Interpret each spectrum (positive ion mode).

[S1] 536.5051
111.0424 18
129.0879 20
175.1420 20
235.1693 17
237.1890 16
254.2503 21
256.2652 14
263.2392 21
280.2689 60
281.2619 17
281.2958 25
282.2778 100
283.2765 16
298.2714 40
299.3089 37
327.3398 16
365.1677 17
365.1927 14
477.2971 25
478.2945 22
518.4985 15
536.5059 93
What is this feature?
Best ion formula, uncertain: C34H66NO3+. Some main peaks are unassigned, so the spectrum may be mixed. tR 8.9 min.

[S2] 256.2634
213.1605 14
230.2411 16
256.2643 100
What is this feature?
Best ion formula, uncertain: C16H34NO+. This scan alone may not settle the call. tR 9.0 min.

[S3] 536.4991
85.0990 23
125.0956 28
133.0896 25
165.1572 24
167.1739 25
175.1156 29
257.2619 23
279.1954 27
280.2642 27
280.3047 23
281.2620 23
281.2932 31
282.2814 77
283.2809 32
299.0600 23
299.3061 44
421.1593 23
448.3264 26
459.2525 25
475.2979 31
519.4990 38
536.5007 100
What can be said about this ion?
Composition C34H66NO3+; not identified further. This scan alone may not settle the call. Some main peaks are unassigned, so the spectrum may be mixed. tR 9.0 min.

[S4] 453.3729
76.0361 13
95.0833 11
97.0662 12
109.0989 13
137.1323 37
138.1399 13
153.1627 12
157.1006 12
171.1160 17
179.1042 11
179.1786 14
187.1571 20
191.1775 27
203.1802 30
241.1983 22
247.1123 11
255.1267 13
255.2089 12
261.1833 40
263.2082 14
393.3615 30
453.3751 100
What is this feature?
Best ion formula, uncertain: C31H49O2+. tR 9.0 min.

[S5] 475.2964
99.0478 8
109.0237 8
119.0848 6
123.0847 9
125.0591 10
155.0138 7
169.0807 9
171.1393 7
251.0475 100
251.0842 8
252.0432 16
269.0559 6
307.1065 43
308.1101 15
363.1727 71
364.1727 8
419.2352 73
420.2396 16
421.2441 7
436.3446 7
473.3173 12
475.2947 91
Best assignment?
C28H44O4P+; most likely C28H43O4P as [M+H]+. No structure assigned. Class: Organic phosphoric acids and derivatives. Estimated probability 0.86. tR 9.1 min.
Fragment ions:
- 475.2947 precursor
- 419.2352 C24H36O4P+ (loss of C4H8)
- 363.1727 C20H28O4P+
- 307.1065 C16H20O4P+
- 119.0848 C9H11+
Candidates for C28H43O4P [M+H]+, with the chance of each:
- 30% bis(2,4-ditert-butylphenyl) hydrogen phosphate, CC(C)(C)c1ccc(OP(=O)(O)Oc2ccc(C(C)(C)C)cc2C(C)(C)C)c(C(C)(C)C)c1
- 7% bis(2,6-ditert-butylphenyl) hydrogen phosphate, CC(C)(C)c1cccc(C(C)(C)C)c1OP(=O)(O)Oc1c(C(C)(C)C)cccc1C(C)(C)C
- 4% CC(C)(C)CC(C)(C)c1ccc(OP(=O)(O)Oc2ccc(C(C)(C)CC(C)(C)C)cc2)cc1
- 3% bis(3,5-ditert-butylphenyl) hydrogen phosphate, CC(C)(C)c1cc(OP(=O)(O)Oc2cc(C(C)(C)C)cc(C(C)(C)C)c2)cc(C(C)(C)C)c1
- 56% other

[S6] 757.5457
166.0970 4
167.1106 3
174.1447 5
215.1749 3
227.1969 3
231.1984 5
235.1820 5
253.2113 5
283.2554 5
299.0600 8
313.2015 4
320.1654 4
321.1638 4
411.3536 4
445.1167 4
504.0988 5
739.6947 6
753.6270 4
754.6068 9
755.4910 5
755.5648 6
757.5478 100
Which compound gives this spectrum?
Best ion formula, uncertain: C40H78NaO11+. This ion alone may not settle the call. tR 9.1 min.

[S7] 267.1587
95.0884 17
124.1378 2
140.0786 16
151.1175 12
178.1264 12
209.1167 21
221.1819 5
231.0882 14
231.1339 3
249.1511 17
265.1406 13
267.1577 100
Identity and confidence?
Best ion formula, uncertain: C15H23O4+. tR 9.1 min.

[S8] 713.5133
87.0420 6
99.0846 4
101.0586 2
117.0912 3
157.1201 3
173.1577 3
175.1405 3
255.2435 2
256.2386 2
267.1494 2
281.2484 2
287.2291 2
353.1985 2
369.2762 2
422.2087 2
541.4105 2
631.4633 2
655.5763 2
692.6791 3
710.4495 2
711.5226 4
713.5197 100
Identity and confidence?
Best ion formula, uncertain: C38H74NaO10+. This ion alone may not settle the call. tR 9.1 min.

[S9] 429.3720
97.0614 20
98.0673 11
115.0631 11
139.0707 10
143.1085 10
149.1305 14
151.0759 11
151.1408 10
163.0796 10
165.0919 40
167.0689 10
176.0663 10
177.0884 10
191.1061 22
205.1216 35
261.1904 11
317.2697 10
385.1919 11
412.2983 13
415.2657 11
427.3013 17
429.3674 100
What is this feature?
Ranked ion formulas (unconfirmed): C29H49O2+ 0.17. tR 9.1 min.

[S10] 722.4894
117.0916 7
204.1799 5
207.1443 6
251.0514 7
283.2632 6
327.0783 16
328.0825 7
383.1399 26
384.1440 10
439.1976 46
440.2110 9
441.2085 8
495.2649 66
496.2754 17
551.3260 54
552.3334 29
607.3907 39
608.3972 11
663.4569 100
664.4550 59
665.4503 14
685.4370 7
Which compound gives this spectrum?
Best ion formula, uncertain: C44H69NO5P+. Estimated probability 0.58. tR 9.2 min.
Fragment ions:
- 663.4569 C42H64O4P+ (loss of C2H5NO)
- 607.3907 C38H56O4P+
- 551.3260 C34H48O4P+
- 495.2649 C30H40O4P+
- 283.2632 C18H35O2+
- 117.0916 C6H13O2+

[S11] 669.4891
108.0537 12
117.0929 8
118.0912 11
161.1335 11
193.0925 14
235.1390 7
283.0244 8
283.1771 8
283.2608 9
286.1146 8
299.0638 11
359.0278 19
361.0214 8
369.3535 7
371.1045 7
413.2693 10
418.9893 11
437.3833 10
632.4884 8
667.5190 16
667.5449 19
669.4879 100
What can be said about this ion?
Small ions: 161.1335 C12H17+. tR 9.2 min.

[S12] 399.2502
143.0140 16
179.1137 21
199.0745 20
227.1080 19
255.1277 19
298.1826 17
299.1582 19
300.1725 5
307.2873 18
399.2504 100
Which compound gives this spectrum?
Best ion formula, uncertain: C18H40O7P+. tR 9.2 min.

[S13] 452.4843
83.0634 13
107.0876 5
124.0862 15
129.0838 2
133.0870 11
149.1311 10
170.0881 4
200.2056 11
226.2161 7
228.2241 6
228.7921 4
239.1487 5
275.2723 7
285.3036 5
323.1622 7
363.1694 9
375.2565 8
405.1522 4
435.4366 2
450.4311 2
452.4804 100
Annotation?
Best ion formula, uncertain: C30H62NO+. This scan alone may not settle the call. tR 9.2 min.

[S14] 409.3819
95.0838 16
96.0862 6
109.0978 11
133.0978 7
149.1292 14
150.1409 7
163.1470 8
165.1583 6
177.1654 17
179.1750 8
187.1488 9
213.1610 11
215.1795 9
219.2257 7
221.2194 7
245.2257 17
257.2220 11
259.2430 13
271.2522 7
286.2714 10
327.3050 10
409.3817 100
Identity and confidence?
Best ion formula, uncertain: C30H49+. tR 9.2 min.

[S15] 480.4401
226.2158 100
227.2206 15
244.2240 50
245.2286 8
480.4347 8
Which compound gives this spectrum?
Best ion formula, uncertain: C30H58NO3+. This scan alone may not settle the call. Estimated probability 0.82. tR 9.3 min.
Fragment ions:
- 480.4347 precursor
- 226.2158 C14H28NO+

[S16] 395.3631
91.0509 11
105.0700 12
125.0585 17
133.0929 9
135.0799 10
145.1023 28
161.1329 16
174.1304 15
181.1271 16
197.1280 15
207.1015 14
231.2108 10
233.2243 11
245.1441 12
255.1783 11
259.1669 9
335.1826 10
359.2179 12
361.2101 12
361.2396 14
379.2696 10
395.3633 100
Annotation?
Best ion formula, uncertain: C29H47+. This scan alone may not settle the call. tR 9.3 min.

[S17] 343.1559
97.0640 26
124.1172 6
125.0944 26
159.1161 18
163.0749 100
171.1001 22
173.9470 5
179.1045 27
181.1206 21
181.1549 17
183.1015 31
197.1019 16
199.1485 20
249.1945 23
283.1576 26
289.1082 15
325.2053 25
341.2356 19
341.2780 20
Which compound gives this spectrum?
Best ion formula, uncertain: C20H23O5+. This scan alone may not settle the call. Estimated probability 0.75. tR 9.3 min.
Fragment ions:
- 289.1082 C16H17O5+ (loss of C4H6)
- 199.1485 C15H19+
- 183.1015 C10H15O3+
- 181.1206 C11H17O2+
- 171.1001 C9H15O3+
- 163.0749 C10H11O2+
- 159.1161 C12H15+
- 97.0640 C6H9O+

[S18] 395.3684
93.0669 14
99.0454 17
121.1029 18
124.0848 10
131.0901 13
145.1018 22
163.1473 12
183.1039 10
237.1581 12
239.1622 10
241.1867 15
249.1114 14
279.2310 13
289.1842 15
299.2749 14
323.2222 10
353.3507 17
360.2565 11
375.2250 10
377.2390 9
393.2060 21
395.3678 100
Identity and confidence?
Best ion formula, uncertain: C29H47+. This scan alone may not settle the call. Some main peaks are unassigned, so the spectrum may be mixed. tR 9.3 min.

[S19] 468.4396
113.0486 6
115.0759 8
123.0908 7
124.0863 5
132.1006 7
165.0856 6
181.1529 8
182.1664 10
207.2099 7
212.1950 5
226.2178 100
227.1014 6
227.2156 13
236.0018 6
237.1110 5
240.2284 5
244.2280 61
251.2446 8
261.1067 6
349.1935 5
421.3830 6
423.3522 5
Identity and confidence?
Best ion formula, uncertain: C29H58NO3+. Estimated probability 0.83. tR 9.3 min.
Fragment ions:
- 244.2280 C14H30NO2+
- 226.2178 C14H28NO+
- 207.2099 C15H27+
- 132.1006 C6H14NO2+
- 115.0759 C6H11O2+

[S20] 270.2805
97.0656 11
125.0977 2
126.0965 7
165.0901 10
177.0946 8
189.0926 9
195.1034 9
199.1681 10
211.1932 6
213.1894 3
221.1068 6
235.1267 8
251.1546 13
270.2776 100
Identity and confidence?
Best ion formula, uncertain: C17H36NO+. This scan alone may not settle the call. tR 9.3 min.

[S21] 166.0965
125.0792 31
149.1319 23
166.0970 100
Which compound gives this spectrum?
Best ion formula, uncertain: C8H12N3O+. This scan alone may not settle the call. tR 9.4 min.

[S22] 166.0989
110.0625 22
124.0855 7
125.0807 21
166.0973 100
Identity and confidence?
Best ion formula, uncertain: C8H12N3O+. tR 9.5 min.

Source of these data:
Organism: Homo sapiens
Acquired on: maXis
Preparation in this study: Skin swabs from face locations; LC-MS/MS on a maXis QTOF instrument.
Treatment: Colgate facial cleanser
Time: day 1, 0 hours after first use
Material: facial skin swab
Data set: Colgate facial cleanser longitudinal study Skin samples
